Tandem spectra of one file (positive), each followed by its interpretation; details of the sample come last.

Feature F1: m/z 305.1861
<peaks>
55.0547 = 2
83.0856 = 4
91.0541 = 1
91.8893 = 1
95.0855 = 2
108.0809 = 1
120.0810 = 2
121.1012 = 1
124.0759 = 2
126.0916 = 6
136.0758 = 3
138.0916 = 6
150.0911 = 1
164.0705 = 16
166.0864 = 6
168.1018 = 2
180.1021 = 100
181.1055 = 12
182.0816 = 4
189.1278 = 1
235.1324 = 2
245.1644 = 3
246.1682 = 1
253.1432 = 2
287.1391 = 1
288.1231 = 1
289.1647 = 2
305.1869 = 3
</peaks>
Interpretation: Tentative formulas, best first: C17H25N2O3+ 0.52. If right, neutral C17H24N2O3, [M+H]+. Assuming C17H25N2O3+: peaks explained: 180.1021 C10H14NO2+, 166.0864 C9H12NO2+, 164.0705 C9H10NO2+, 138.0916 C8H12NO+, 126.0916 C7H12NO+. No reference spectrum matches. tR 3.3 min.

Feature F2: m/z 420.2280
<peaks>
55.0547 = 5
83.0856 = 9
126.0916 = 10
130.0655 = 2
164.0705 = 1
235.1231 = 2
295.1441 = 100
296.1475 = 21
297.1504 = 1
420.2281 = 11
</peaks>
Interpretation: Likely formula C25H29N3O3 ([M+H]+, ion C25H30N3O3+). tR 3.3 min.
Annotated peaks: m/z 420.2281 precursor | m/z 295.1441 C18H19N2O2+ | m/z 126.0916 C7H12NO+ | m/z 83.0856 C6H11+ | m/z 55.0547 C4H7+

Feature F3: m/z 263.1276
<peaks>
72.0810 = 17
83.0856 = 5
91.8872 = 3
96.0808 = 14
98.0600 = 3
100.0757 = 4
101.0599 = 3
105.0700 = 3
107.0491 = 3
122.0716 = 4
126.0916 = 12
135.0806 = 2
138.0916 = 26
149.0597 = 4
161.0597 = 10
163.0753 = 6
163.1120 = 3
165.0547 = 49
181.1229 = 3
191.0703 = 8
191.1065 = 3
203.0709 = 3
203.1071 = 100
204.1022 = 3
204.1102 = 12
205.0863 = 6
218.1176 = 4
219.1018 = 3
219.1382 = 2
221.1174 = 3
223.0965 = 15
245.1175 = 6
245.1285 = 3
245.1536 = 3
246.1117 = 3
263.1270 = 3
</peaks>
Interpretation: Likely formula C15H18O4 ([M+H]+, ion C15H19O4+). tR 3.4 min.
Annotated peaks: m/z 263.1270 precursor | m/z 245.1175 C15H17O3+ | m/z 223.0965 C12H15O4+ | m/z 205.0863 C12H13O3+ | m/z 203.1071 C13H15O2+ | m/z 191.0703 C11H11O3+ | m/z 165.0547 C9H9O3+ | m/z 163.0753 C10H11O2+ | m/z 161.0597 C10H9O2+ | m/z 149.0597 C9H9O2+ | m/z 83.0856 C6H11+

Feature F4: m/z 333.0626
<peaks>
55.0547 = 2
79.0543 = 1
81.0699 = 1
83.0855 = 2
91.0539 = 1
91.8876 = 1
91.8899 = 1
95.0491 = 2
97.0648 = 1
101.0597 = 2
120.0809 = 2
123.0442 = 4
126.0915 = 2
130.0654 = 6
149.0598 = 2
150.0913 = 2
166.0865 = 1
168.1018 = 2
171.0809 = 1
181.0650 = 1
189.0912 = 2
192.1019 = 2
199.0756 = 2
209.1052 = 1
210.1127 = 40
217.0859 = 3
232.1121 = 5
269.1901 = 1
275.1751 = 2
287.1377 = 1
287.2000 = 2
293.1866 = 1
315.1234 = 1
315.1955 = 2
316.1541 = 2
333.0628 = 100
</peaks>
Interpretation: Best ion formula, uncertain: C12H14N4NaO4S+. This scan alone may not settle the call. tR 3.4 min.

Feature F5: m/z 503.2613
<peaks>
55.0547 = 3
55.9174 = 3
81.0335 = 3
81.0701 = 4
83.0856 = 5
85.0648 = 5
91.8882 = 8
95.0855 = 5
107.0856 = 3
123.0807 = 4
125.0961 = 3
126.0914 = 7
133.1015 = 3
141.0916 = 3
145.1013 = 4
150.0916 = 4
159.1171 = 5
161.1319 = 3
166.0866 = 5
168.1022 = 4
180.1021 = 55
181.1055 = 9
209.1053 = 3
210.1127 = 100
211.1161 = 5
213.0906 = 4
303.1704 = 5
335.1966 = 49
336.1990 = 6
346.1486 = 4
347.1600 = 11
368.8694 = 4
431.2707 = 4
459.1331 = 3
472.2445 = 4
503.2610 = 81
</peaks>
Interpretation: Best ion formula, uncertain: C26H40NaO8+. This ion alone may not settle the call. Much of the strong signal is not assigned to this ion. tR 3.4 min.

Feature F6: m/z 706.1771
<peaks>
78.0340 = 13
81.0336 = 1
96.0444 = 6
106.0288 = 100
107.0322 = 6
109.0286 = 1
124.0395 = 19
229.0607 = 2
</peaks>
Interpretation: Best ion formula, uncertain: C36H28N5O11+. Class: Carboxylic acids and derivatives. tR 3.4 min.
Annotated peaks: m/z 124.0395 C6H6NO2+ | m/z 106.0288 C6H4NO+ | m/z 96.0444 C5H6NO+ | m/z 78.0340 C5H4N+

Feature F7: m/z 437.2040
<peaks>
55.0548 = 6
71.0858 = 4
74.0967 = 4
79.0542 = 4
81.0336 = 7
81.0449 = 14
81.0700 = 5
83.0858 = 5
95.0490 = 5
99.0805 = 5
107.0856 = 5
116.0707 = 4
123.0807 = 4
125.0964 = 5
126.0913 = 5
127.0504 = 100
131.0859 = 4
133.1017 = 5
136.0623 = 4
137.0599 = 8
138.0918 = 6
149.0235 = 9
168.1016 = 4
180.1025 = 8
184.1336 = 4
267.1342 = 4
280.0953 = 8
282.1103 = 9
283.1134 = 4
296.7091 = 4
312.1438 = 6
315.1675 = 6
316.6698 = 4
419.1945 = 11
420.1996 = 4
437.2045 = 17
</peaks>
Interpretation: Likely formula C23H30N2O5 ([M+Na]+, ion C23H30N2NaO5+). This ion alone may not settle the call. tR 3.4 min.
Annotated peaks: m/z 437.2045 precursor | m/z 419.1945 C23H28N2NaO4+ | m/z 315.1675 C16H24N2NaO3+ | m/z 282.1103 C15H17NNaO3+ | m/z 280.0953 C15H15NNaO3+ | m/z 184.1336 C10H18NO2+ | m/z 180.1025 C10H14NO2+ | m/z 168.1016 C9H14NO2+ | m/z 149.0235 C8H5O3+ | m/z 138.0918 C8H12NO+ | m/z 137.0599 C8H9O2+ | m/z 133.1017 C10H13+ | m/z 131.0859 C10H11+ | m/z 127.0504 C5H7N2O2+ | m/z 126.0913 C7H12NO+ | m/z 125.0964 C8H13O+ | m/z 123.0807 C8H11O+ | m/z 107.0856 C8H11+ | m/z 99.0805 C6H11O+ | m/z 95.0490 C6H7O+ | m/z 83.0858 C6H11+ | m/z 81.0700 C6H9+ | m/z 81.0449 C4H5N2+ | m/z 81.0336 C5H5O+ | m/z 74.0967 C4H12N+ | m/z 55.0548 C4H7+

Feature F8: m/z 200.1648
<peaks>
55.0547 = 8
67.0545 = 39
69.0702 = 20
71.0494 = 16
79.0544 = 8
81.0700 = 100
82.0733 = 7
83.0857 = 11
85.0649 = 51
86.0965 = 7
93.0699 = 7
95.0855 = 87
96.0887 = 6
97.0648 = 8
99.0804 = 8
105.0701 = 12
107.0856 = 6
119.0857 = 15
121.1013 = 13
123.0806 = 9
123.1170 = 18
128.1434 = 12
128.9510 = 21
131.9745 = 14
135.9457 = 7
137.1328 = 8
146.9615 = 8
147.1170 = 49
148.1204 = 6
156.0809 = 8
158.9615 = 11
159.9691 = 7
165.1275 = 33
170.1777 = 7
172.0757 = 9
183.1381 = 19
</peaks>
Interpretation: Best ion formula, uncertain: C11H22NO2+. This scan alone may not settle the call. tR 3.4 min.
Annotated peaks: m/z 183.1381 C11H19O2+ | m/z 165.1275 C11H17O+ | m/z 147.1170 C11H15+ | m/z 137.1328 C10H17+ | m/z 123.1170 C9H15+ | m/z 123.0806 C8H11O+ | m/z 121.1013 C9H13+ | m/z 119.0857 C9H11+ | m/z 107.0856 C8H11+ | m/z 105.0701 C8H9+ | m/z 99.0804 C6H11O+ | m/z 97.0648 C6H9O+ | m/z 95.0855 C7H11+ | m/z 93.0699 C7H9+ | m/z 85.0649 C5H9O+ | m/z 83.0857 C6H11+ | m/z 81.0700 C6H9+ | m/z 79.0544 C6H7+ | m/z 71.0494 C4H7O+ | m/z 69.0702 C5H9+ | m/z 67.0545 C5H7+ | m/z 55.0547 C4H7+

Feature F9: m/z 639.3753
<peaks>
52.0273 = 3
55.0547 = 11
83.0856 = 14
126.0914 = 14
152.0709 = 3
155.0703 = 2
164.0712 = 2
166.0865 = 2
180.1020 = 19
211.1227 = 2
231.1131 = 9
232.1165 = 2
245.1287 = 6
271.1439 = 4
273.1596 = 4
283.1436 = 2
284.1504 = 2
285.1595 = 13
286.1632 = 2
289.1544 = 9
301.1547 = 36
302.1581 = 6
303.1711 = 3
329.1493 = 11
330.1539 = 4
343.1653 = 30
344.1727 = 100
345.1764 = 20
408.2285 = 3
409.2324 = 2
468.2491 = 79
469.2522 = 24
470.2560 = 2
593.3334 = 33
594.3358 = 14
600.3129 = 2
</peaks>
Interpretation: Best ion formula, uncertain: C35H51N4O7+. Class: Tetrapyrroles and derivatives. tR 3.5 min.
Annotated peaks: m/z 593.3334 C33H45N4O6+ | m/z 468.2491 C26H34N3O5+ | m/z 344.1727 C19H24N2O4+• | m/z 343.1653 C19H23N2O4+ | m/z 329.1493 C18H21N2O4+ | m/z 301.1547 C17H21N2O3+ | m/z 289.1544 C16H21N2O3+ | m/z 285.1595 C17H21N2O2+ | m/z 271.1439 C16H19N2O2+ | m/z 245.1287 C14H17N2O2+ | m/z 231.1131 C13H15N2O2+ | m/z 180.1020 C10H14NO2+ | m/z 126.0914 C7H12NO+ | m/z 83.0856 C6H11+ | m/z 55.0547 C4H7+

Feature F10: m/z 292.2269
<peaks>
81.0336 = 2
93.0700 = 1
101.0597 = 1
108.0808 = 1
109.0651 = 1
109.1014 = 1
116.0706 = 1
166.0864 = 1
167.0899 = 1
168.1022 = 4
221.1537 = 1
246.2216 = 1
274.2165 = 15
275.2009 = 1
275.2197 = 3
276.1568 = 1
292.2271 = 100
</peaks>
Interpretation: Composition C18H30NO2+; not identified further. This scan alone may not settle the call. tR 3.5 min.
Annotated peaks: m/z 292.2271 precursor | m/z 275.2009 C18H27O2+ | m/z 274.2165 C18H28NO+ | m/z 246.2216 C17H28N+ | m/z 221.1537 C14H21O2+ | m/z 168.1022 C9H14NO2+ | m/z 166.0864 C9H12NO2+ | m/z 116.0706 C5H10NO2+ | m/z 108.0808 C7H10N+ | m/z 101.0597 C5H9O2+ | m/z 81.0336 C5H5O+

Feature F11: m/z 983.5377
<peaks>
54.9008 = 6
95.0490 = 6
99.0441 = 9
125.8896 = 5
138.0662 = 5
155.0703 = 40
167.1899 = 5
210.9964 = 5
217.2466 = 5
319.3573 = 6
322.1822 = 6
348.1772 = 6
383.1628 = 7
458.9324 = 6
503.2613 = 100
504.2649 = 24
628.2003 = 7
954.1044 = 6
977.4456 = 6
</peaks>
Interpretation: Small ions: 155.0703 C8H11O3+, 138.0662 C6H8N3O+, 99.0441 C5H7O2+, 95.0490 C6H7O+. No confident formula. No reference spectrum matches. tR 3.5 min.

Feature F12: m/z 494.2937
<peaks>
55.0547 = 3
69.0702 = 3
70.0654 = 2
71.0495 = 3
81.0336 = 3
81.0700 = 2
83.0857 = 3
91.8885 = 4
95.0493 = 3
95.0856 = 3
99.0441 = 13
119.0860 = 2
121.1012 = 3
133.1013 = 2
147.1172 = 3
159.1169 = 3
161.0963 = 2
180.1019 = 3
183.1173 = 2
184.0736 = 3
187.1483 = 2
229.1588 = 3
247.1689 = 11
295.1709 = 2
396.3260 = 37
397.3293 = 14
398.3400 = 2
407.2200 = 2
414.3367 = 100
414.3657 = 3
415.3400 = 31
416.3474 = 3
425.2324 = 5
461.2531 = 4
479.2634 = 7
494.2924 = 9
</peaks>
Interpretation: Likely formula C27H43NO5S ([M+H]+, ion C27H44NO5S+). tR 3.5 min.
Annotated peaks: m/z 494.2924 precursor | m/z 414.3367 C27H44NO2+ | m/z 396.3260 C27H42NO+ | m/z 247.1689 C16H23O2+ | m/z 99.0441 C5H7O2+

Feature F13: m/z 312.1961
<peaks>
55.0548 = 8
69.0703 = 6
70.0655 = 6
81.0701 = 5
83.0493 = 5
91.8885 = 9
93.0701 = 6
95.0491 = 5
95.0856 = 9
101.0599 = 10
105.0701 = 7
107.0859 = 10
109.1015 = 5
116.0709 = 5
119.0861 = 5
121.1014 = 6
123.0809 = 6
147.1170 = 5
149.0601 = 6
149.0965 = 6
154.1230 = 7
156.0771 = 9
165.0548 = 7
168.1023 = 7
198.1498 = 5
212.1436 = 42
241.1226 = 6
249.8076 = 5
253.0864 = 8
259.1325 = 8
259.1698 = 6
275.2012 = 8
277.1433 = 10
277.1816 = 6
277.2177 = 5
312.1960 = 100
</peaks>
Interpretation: Small ions: 168.1023 C9H14NO2+, 154.1230 C9H16NO+, 149.0965 C10H13O+, 147.1170 C11H15+, 123.0809 C8H11O+, 121.1014 C9H13+, 119.0861 C9H11+, 116.0709 C5H10NO2+, 109.1015 C8H13+, 107.0859 C8H11+, 105.0701 C8H9+, 101.0599 C5H9O2+, 95.0856 C7H11+, 95.0491 C6H7O+, 93.0701 C7H9+, 83.0493 C5H7O+, 81.0701 C6H9+, 70.0655 C4H8N+, 69.0703 C5H9+, 55.0548 C4H7+. Possible markers: 70.0655 (proline immonium). Tentative formulas, best first: C20H26NO2+ 0.43. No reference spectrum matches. tR 3.5 min.

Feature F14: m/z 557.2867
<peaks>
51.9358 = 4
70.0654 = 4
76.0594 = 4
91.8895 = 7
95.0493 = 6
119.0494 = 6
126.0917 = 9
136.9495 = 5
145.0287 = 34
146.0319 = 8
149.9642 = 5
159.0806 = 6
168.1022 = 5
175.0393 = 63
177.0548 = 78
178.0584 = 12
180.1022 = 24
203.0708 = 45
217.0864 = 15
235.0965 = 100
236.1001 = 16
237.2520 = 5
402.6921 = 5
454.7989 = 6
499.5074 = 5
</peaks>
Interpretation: Likely formula C30H40N2O8 ([M+H]+, ion C30H41N2O8+). Class: Cinnamic acids and derivatives. tR 3.5 min.
Annotated peaks: m/z 235.0965 C13H15O4+ | m/z 217.0864 C13H13O3+ | m/z 203.0708 C12H11O3+ | m/z 180.1022 C10H14NO2+ | m/z 177.0548 C10H9O3+ | m/z 175.0393 C10H7O3+ | m/z 168.1022 C9H14NO2+ | m/z 159.0806 C11H11O+ | m/z 145.0287 C9H5O2+ | m/z 126.0917 C7H12NO+ | m/z 119.0494 C8H7O+ | m/z 95.0493 C6H7O+ | m/z 70.0654 C4H8N+
Structure candidates for C30H40N2O8 [M+H]+, most likely first: COc1cc(C=CC(=O)NCCCCNC(=O)C=Cc2ccc(OCCCO)c(OC)c2)ccc1OCCCO (in silico) (0.17) | other (0.83)

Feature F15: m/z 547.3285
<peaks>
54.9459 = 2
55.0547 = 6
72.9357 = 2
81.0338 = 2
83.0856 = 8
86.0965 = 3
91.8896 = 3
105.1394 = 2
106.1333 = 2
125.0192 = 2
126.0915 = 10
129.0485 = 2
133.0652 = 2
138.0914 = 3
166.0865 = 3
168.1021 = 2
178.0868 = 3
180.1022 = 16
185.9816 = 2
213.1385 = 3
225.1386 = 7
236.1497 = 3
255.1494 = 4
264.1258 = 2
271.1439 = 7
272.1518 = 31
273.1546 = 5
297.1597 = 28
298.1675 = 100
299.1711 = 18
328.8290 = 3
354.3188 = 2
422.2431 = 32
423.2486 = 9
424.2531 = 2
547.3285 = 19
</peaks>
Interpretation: Best ion formula, uncertain: C32H43N4O4+. This scan alone may not settle the call. tR 3.5 min.
Annotated peaks: m/z 547.3285 precursor | m/z 422.2431 C25H32N3O3+ | m/z 298.1675 C18H22N2O2+• | m/z 297.1597 C18H21N2O2+ | m/z 272.1518 C16H20N2O2+• | m/z 271.1439 C16H19N2O2+ | m/z 255.1494 C16H19N2O+ | m/z 225.1386 C15H17N2+ | m/z 180.1022 C10H14NO2+ | m/z 126.0915 C7H12NO+ | m/z 83.0856 C6H11+ | m/z 55.0547 C4H7+

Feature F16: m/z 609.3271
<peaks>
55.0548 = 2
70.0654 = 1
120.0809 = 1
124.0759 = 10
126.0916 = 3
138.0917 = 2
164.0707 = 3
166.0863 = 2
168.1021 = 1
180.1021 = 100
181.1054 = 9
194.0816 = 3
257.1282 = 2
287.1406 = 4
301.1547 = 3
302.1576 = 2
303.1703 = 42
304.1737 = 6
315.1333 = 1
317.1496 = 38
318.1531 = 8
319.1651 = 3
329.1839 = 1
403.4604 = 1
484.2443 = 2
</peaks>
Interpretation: Best ion formula, uncertain: C33H45N4O7+. Class: Tetrapyrroles and derivatives. tR 3.6 min.
Annotated peaks: m/z 317.1496 C17H21N2O4+ | m/z 303.1703 C17H23N2O3+ | m/z 180.1021 C10H14NO2+ | m/z 124.0759 C7H10NO+

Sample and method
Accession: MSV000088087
